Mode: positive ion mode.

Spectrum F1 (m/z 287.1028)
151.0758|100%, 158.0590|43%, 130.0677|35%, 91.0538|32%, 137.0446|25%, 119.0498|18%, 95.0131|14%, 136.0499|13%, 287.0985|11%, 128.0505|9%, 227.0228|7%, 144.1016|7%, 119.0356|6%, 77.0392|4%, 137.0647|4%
Best ion formula, uncertain: C15H15N2O4+. Retention time: 9.3 min.

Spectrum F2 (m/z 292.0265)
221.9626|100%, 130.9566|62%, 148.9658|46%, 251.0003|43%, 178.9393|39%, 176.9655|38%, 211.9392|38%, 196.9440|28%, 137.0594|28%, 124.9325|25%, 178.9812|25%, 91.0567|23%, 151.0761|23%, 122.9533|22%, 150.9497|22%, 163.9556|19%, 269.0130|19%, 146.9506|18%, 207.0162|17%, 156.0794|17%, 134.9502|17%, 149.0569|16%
Reads as inorganic or metal-containing ion. This scan alone may not settle the call. Retention time: 9.3 min.

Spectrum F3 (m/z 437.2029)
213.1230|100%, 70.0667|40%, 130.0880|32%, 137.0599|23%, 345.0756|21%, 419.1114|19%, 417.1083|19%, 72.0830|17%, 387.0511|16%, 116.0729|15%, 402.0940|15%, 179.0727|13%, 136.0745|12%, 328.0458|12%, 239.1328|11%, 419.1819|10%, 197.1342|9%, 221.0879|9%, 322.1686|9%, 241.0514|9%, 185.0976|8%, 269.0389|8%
Best ion formula, uncertain: C20H29N4O7+. Retention time: 9.3 min.

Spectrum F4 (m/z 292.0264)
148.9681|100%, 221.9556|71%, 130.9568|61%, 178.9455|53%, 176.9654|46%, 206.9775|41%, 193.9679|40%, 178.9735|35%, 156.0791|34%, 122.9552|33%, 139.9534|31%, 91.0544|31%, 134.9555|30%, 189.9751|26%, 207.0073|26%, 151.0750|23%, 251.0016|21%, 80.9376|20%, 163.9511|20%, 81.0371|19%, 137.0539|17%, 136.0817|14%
Reads as inorganic or metal-containing ion. This scan alone may not settle the call. Retention time: 9.3 min.

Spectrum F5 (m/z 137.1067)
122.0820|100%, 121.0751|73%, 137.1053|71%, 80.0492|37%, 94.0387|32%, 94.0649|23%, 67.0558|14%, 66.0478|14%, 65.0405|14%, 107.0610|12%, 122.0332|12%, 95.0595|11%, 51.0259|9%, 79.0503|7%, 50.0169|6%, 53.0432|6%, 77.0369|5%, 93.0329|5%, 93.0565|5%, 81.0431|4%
Neutral losses: C3H6 to 95.0595. Fragments with one fitting formula: 122.0820 C4H12NO3+, 94.0649 C6H8N+, 80.0492 C5H6N+. Retention time: 9.3 min.

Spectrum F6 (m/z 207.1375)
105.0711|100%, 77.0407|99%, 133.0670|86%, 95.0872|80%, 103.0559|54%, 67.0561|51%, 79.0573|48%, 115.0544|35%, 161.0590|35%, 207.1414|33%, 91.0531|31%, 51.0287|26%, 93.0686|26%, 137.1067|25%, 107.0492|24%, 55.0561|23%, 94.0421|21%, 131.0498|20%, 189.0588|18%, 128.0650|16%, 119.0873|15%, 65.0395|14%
The ion is C13H19O2+. This scan alone may not settle the call. Much of the strong signal is not assigned to this ion. Retention time: 9.3 min.

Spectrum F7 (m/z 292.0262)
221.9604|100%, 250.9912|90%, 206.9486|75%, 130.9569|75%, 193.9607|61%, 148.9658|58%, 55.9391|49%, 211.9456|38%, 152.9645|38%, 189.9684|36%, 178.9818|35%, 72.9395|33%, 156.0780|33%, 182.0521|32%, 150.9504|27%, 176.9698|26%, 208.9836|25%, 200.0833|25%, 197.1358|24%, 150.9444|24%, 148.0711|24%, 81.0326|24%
Reads as inorganic or metal-containing ion. This scan alone may not settle the call. Retention time: 9.3 min.

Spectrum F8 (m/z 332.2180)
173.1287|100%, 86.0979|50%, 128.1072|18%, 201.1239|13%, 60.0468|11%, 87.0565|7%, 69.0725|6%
Tentatively Ser-Ile-Leu, CCC(C)C(NC(=O)C(N)CO)C(=O)NC(CC(C)C)C(=O)O or a related isomer (C15H29N3O5, [M+H]+). Retention time: 9.3 min.
Candidates for C15H29N3O5 [M+H]+, with the chance of each: Ser-Ile-Ile, CCC(C)C(NC(=O)C(NC(=O)C(N)CO)C(C)CC)C(=O)O 0.16; Ser-Ile-Leu, CCC(C)C(NC(=O)C(N)CO)C(=O)NC(CC(C)C)C(=O)O 0.10; Ser-Leu-Leu, CC(C)CC(NC(=O)C(CC(C)C)NC(=O)C(N)CO)C(=O)O 0.04; Ser-Leu-Ile, CCC(C)C(NC(=O)C(CC(C)C)NC(=O)C(N)CO)C(=O)O 0.04; other 0.66

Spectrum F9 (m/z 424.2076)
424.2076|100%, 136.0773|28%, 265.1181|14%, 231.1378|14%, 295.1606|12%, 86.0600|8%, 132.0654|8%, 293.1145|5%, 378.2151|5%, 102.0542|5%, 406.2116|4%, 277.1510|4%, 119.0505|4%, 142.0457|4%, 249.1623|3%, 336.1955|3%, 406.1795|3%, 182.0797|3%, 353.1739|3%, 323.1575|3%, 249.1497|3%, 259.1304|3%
Best ion formula, uncertain: C20H30N3O7+. Retention time: 9.3 min.
Candidates for C20H29N3O7 [M+H]+, with the chance of each: CCCCC(N)C(=O)NC(Cc1ccc(O)cc1)C(=O)NC(CCC(=O)O)C(=O)O 0.07; Glu-Tyr-Leu, CC(C)CC(NC(=O)C(Cc1ccc(O)cc1)NC(=O)C(N)CCC(=O)O)C(=O)O 0.07; CCCCC(NC(=O)C(CO)NC(C)=O)C(=O)NC(Cc1ccc(O)cc1)C(=O)O 0.04; Tyr-Glu-Leu, CC(C)CC(NC(=O)C(CCC(=O)O)NC(=O)C(N)Cc1ccc(O)cc1)C(=O)O 0.04; Glu-Tyr-Ile, CCC(C)C(NC(=O)C(Cc1ccc(O)cc1)NC(=O)C(N)CCC(=O)O)C(=O)O 0.04; other 0.74

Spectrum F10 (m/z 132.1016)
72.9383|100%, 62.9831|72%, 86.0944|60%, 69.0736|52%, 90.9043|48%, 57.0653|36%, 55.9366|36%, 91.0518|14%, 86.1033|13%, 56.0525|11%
The ion is C6H14NO2+. Much of the strong signal is not assigned to this ion. Retention time: 9.3 min.

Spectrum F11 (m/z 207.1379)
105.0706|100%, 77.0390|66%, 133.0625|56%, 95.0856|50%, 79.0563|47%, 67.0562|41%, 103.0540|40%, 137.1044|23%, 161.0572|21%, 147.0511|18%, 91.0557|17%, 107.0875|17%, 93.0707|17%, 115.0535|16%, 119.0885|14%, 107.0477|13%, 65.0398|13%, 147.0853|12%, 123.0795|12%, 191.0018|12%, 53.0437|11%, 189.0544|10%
The ion is C13H19O2+. Retention time: 9.3 min.

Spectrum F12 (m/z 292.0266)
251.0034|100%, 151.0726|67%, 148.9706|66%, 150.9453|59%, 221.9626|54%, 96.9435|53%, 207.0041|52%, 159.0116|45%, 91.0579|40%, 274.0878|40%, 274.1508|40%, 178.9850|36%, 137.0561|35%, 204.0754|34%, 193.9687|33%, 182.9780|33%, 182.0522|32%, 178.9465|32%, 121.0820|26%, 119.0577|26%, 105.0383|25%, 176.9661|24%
Reads as inorganic or metal-containing ion. This scan alone may not settle the call. Retention time: 9.3 min.

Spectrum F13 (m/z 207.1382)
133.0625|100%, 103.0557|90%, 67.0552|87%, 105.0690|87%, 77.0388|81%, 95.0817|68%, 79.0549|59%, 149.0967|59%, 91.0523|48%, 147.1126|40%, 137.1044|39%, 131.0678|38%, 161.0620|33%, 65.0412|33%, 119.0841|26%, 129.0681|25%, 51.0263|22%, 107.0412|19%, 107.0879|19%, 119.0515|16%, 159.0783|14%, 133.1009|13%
Assigned ions: 105.0690 C8H9+, 77.0388 C6H5+, 67.0552 C5H7+. Ion C13H19O2+, likely [M+H]+ of C13H18O2; structure open. Much of the strong signal is not assigned to this ion. Retention time: 9.4 min.

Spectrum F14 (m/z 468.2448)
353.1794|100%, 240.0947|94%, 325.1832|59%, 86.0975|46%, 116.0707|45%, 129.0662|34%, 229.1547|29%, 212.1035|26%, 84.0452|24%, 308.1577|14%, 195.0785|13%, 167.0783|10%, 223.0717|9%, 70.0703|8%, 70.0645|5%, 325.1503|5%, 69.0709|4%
Ion C21H34N5O7+, likely [M+H]+ of C21H33N5O7; structure open. Retention time: 9.4 min.
Candidates for C21H33N5O7 [M+H]+, with the chance of each: CCC(C)C(NC(=O)C(CCC(N)=O)NC(=O)C1CCC(=O)N1)C(=O)N1CCCC1C(=O)O (in silico) 0.19; other 0.81

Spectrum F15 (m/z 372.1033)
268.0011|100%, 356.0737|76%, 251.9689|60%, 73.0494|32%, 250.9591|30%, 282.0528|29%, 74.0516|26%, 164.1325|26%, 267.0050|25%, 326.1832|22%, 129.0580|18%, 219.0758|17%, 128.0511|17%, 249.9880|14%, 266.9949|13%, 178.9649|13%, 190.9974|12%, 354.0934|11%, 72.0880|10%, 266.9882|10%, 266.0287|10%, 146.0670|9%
Neutral losses: H2O to 354.0934. Retention time: 9.4 min.

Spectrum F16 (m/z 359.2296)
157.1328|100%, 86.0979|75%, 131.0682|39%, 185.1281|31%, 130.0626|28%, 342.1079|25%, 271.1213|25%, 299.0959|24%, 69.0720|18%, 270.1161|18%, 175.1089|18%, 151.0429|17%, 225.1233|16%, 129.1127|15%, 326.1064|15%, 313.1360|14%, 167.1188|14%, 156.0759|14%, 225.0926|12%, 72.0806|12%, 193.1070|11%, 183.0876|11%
Fragments with one fitting formula: 167.1188 C9H15N2O+, 129.1127 C5H13N4+, 72.0806 C4H10N+. Retention time: 9.4 min.

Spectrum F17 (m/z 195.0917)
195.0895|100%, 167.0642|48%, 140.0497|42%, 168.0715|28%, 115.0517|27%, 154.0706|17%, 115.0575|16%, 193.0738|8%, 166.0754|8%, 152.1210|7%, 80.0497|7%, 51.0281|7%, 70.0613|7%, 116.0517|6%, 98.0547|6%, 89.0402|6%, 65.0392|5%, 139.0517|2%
Fragments with one fitting formula: 65.0392 C5H5+. Retention time: 9.4 min.

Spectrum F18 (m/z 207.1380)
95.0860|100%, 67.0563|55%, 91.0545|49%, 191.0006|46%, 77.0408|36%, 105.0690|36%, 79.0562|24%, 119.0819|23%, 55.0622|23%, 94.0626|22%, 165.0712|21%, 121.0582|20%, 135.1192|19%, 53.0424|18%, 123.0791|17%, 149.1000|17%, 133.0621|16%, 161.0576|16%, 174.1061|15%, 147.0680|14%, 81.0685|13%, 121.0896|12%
The ion is C13H19O2+. Much of the strong signal is not assigned to this ion. Retention time: 9.4 min.

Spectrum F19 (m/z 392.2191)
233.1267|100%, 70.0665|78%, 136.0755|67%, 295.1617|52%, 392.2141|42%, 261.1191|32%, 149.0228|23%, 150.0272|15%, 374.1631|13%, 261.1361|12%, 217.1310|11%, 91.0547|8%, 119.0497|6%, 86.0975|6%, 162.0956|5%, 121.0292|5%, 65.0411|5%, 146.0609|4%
Fragments: 149.0228 C8H5O3+, 136.0755 C8H10NO+, 91.0547 C7H7+. Tentatively Pro-Tyr-Ile, CCC(C)C(NC(=O)C(Cc1ccc(O)cc1)NC(=O)C1CCCN1)C(=O)O or a related isomer (C20H29N3O5, [M+H]+). Retention time: 9.4 min.
Candidates for C20H29N3O5 [M+H]+, with the chance of each: Pro-Tyr-Leu, CC(C)CC(NC(=O)C(Cc1ccc(O)cc1)NC(=O)C1CCCN1)C(=O)O 0.22; Pro-Tyr-Ile, CCC(C)C(NC(=O)C(Cc1ccc(O)cc1)NC(=O)C1CCCN1)C(=O)O 0.16; other 0.62

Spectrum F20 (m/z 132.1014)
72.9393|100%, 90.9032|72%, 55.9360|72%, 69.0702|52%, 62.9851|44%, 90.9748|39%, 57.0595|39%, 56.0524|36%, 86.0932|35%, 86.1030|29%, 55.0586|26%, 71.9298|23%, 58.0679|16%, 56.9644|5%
The ion is C6H14NO2+. Much of the strong signal is not assigned to this ion. Retention time: 9.4 min.

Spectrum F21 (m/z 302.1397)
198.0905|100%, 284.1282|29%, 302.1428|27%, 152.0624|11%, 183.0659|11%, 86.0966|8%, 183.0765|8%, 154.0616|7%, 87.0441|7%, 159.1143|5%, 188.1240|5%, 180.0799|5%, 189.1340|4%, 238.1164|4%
Best ion formula, uncertain: C17H20NO4+. Retention time: 9.4 min.

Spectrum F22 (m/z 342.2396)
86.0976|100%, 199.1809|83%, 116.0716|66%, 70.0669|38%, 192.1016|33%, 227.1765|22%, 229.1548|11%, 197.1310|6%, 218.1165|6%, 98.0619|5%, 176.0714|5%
Fragments: 229.1548 C11H21N2O3+, 227.1765 C12H23N2O2+, 199.1809 C11H23N2O+, 176.0714 C10H10NO2+, 116.0716 C5H10NO2+, 86.0976 C5H12N+. Tentatively Ile-Ile-Pro, CCC(C)C(N)C(=O)NC(C(=O)N1CCCC1C(=O)O)C(C)CC or a related isomer (C17H31N3O4, [M+H]+). Class: Carboxylic acids and derivatives. Retention time: 9.4 min.
Candidates for C17H31N3O4 [M+H]+, with the chance of each: Ile-Ile-Pro, CCC(C)C(N)C(=O)NC(C(=O)N1CCCC1C(=O)O)C(C)CC 0.12; Ile-Leu-Pro, CCC(C)C(N)C(=O)NC(CC(C)C)C(=O)N1CCCC1C(=O)O 0.08; Leu-Ile-Pro, CCC(C)C(NC(=O)C(N)CC(C)C)C(=O)N1CCCC1C(=O)O 0.05; Leu-Leu-Pro, CC(C)CC(N)C(=O)NC(CC(C)C)C(=O)N1CCCC1C(=O)O 0.05; other 0.70

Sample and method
Source given for the study: vinegar
MS platform: Agilent 5977B,  TripleTOF5600
This injection: material: commercial vinegar
Data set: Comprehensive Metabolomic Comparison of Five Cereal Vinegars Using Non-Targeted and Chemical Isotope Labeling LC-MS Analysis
Keywords: GC-MS, LC-MS
Accession: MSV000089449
